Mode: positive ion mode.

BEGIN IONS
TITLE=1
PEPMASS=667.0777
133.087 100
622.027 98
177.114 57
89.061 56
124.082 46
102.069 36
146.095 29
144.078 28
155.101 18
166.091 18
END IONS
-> Precursor loses C2H7N to 622.027. Low-mass fragments fit 89.061 C4H9O2+. Possible markers: 89.061 (polyethylene glycol unit). RT = 5.5 min

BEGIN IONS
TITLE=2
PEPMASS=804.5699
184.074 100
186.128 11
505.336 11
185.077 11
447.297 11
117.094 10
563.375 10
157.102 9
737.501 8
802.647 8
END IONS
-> Best ion formula, uncertain: C43H83NO10P+. A better scan would help confirm this. RT = 10.4 min

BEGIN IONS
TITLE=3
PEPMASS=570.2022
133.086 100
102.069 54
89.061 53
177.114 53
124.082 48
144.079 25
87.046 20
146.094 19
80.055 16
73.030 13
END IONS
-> Low-mass fragments fit 89.061 C4H9O2+, 87.046 C4H7O2+, 73.030 C3H5O2+. Possible markers: 89.061 (polyethylene glycol unit). RT = 5.5 min

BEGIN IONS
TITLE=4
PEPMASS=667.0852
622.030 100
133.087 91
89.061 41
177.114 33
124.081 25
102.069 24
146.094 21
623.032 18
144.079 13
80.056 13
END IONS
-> Precursor loses C2H7N to 622.030. Low-mass fragments fit 89.061 C4H9O2+. Possible markers: 89.061 (polyethylene glycol unit). RT = 5.5 min

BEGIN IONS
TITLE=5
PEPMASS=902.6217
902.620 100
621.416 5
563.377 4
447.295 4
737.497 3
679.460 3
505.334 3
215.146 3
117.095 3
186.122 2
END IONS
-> Best ion formula, uncertain: C48H89NO12P+. A better scan would help confirm this. RT = 11.0 min

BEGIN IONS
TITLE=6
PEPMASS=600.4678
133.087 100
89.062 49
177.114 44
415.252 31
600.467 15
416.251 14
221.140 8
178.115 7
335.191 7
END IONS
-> [M+NH4]+ of C30H62O10; probably Polidocanol, CCCCCCCCCCCCOCCOCCOCCOCCOCCOCCOCCOCCOCCO or a near isomer. Class: Organooxygen compounds. RT = 7.7 min.
Possible structures for C30H62O10 [M+NH4]+ (probability): Polidocanol, CCCCCCCCCCCCOCCOCCOCCOCCOCCOCCOCCOCCOCCO 0.72; none of these 0.28

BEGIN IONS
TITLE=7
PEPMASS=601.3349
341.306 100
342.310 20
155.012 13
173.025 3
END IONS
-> Main product ions: 341.306 C21H41O3+, 155.012 C3H8O5P+. Likely the lipid LPI 18:0 (C27H53O12P, [M+H]+). RT = 7.4 min

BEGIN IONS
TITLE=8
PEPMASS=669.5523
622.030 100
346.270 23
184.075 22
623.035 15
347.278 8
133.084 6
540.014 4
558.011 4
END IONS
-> Best ion formula, uncertain: C40H74N2NaO4+. Much of the strong signal is not assigned to this ion. RT = 7.7 min

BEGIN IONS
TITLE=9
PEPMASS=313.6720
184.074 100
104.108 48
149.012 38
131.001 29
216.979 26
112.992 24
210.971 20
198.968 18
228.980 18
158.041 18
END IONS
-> Low-mass fragments fit 104.108 C5H14NO+. Possible markers: 104.108 (choline). RT = 7.0 min

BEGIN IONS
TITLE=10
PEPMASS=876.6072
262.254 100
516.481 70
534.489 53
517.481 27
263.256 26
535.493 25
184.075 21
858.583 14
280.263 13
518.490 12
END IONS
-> Tentatively the lipid Hex2Cer 34:2;O3 (C46H85NO14, [M+H]+). RT = 9.4 min

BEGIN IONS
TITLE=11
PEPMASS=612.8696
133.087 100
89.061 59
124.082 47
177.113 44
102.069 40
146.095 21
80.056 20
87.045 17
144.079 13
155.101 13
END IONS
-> Low-mass fragments fit 89.061 C4H9O2+, 87.045 C4H7O2+. Possible markers: 89.061 (polyethylene glycol unit). RT = 5.5 min

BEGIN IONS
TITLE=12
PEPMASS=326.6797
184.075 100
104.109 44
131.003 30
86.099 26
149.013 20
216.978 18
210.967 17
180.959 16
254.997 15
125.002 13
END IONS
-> Low-mass fragments fit 104.109 C5H14NO+, 86.099 C5H12N+. Possible markers: 104.109 (choline). RT = 7.2 min

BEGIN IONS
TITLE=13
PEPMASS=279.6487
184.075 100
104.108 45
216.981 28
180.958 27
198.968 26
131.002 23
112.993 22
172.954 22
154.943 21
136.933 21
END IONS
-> Unassigned. RT = 6.8 min

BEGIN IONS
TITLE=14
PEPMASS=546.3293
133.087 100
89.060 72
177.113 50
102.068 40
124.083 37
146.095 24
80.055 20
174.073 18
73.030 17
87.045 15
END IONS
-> Low-mass fragments fit 89.060 C4H9O2+, 87.045 C4H7O2+, 73.030 C3H5O2+. Possible markers: 89.060 (polyethylene glycol unit). RT = 5.5 min

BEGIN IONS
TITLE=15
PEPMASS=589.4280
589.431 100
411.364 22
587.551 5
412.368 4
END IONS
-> Best ion formula, uncertain: C30H62NaO9+. This ion alone may not settle the call. RT = 8.5 min

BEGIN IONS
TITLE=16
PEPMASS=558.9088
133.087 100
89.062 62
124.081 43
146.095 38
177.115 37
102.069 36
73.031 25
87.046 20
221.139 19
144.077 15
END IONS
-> Low-mass fragments fit 144.077 C5H10N3O2+, 89.062 C4H9O2+, 87.046 C4H7O2+. Possible markers: 89.062 (polyethylene glycol unit). RT = 5.5 min

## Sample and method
Source given for the study: food metagenome
Instrument: maXis
Extract: ethanol-water
Method: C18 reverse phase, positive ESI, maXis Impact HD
Material: food
Study: GFOP - Food - Plate1-26;28
Repository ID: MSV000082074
